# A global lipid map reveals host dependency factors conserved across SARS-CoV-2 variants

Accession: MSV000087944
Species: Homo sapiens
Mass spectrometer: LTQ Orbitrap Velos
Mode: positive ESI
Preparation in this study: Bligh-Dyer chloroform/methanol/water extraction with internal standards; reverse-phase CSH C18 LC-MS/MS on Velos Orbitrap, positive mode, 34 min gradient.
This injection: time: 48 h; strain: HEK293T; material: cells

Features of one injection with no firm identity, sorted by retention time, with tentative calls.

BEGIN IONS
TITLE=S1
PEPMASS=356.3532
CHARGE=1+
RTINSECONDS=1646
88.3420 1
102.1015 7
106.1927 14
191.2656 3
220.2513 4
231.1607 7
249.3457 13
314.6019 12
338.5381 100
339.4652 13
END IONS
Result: Ion formula C22H46NO2+; adduct and structure open. Much of the strong signal is not assigned to this ion.

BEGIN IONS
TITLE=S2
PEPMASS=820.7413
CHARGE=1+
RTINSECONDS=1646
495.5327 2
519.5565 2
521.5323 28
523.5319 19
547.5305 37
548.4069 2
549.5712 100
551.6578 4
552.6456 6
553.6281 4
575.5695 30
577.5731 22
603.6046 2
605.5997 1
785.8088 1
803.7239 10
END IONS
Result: Ion formula C51H98NO6+; adduct and structure open. A better scan would help confirm this.

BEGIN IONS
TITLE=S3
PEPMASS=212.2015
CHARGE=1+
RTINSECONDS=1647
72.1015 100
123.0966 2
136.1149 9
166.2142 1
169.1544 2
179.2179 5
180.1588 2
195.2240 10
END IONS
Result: Best ion formula, uncertain: C13H26NO+. Much of the strong signal is not assigned to this ion.

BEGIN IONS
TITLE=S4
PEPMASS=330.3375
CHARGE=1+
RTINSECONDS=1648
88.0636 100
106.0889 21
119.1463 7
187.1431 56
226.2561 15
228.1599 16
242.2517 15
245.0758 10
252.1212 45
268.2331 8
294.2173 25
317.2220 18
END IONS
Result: Best ion formula, uncertain: C20H44NO2+. Much of the strong signal is not assigned to this ion.

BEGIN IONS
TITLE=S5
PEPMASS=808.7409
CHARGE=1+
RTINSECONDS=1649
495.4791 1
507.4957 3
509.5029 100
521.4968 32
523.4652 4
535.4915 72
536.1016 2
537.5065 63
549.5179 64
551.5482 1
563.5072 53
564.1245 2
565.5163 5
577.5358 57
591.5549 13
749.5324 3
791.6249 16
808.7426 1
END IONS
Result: Best ion formula, uncertain: C50H98NO6+.

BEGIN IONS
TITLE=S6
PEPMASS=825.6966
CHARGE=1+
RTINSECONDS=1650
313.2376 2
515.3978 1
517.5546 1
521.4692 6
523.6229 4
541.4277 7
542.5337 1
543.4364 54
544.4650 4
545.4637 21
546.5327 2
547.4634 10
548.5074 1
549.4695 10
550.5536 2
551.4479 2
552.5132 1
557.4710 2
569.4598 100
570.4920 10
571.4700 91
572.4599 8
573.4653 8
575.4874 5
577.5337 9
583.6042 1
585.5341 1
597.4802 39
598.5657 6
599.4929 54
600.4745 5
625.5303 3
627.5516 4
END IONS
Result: Ion formula C51H94NaO6+; adduct and structure open. A better scan would help confirm this.

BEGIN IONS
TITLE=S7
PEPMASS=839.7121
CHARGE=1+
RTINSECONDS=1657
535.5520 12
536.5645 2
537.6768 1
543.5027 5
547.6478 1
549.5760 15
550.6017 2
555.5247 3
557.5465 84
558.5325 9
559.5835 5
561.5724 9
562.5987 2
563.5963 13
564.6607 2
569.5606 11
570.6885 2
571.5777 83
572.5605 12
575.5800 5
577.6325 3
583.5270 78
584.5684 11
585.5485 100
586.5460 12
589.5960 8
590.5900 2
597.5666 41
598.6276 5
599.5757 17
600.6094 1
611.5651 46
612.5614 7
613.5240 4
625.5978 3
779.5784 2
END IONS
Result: Ion formula C52H96NaO6+; adduct and structure open. Another ion of the same compound would help confirm this.

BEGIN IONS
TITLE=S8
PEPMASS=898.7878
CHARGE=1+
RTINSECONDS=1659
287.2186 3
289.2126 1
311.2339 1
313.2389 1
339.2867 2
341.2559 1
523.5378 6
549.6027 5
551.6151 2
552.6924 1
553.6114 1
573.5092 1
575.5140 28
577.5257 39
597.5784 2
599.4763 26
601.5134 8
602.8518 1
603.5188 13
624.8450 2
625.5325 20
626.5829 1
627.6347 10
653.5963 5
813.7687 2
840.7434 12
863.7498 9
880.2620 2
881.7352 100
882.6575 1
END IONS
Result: Best ion formula, uncertain: C57H104NO6+.

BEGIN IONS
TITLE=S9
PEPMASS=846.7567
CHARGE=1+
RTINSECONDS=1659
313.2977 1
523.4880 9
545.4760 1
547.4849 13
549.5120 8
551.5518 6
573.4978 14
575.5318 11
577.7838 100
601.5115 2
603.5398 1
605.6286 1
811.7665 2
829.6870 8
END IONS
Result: Ion formula C53H100NO6+; adduct and structure open. A better scan would help confirm this. Much of the strong signal is not assigned to this ion.

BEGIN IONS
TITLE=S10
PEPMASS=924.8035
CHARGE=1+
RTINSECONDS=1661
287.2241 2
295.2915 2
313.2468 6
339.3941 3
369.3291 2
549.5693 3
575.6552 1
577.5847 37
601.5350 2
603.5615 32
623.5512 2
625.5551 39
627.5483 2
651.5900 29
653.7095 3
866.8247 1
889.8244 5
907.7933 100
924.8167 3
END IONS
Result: Ion formula C59H106NO6+; adduct and structure open. A better scan would help confirm this.

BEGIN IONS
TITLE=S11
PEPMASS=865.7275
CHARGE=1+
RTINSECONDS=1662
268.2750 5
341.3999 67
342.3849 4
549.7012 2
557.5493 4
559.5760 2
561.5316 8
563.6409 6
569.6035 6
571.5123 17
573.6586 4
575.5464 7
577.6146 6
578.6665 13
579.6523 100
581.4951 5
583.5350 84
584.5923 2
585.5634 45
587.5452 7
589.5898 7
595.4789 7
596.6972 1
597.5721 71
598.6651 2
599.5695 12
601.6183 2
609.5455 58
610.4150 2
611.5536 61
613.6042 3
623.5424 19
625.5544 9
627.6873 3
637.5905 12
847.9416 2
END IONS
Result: Ion formula C54H98NaO6+; adduct and structure open. A better scan would help confirm this.

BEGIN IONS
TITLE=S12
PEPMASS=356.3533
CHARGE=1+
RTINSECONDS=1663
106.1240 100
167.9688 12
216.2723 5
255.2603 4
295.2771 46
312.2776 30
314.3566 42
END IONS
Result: Ion formula C22H46NO2+; adduct and structure open.

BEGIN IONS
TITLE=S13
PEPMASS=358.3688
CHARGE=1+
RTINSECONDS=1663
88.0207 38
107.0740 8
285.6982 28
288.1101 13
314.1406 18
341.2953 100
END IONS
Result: Best ion formula, uncertain: C22H48NO2+.

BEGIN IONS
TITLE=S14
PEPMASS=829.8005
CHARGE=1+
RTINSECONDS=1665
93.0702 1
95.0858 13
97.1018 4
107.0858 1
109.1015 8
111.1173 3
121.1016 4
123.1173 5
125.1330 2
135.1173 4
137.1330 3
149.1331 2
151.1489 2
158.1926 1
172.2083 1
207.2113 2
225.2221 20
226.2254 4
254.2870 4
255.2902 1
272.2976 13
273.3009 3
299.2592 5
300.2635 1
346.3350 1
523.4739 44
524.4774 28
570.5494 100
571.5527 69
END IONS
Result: Low-mass fragments fit 123.1173 C9H15+, 109.1015 C8H13+, 95.0858 C7H11+.

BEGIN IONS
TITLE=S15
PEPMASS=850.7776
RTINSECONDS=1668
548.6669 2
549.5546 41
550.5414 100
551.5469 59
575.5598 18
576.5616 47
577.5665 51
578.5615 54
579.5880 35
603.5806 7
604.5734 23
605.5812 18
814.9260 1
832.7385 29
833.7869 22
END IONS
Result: Best ion formula, uncertain: C53H102NO6+. What was isolated is the M+2 isotope of that ion.
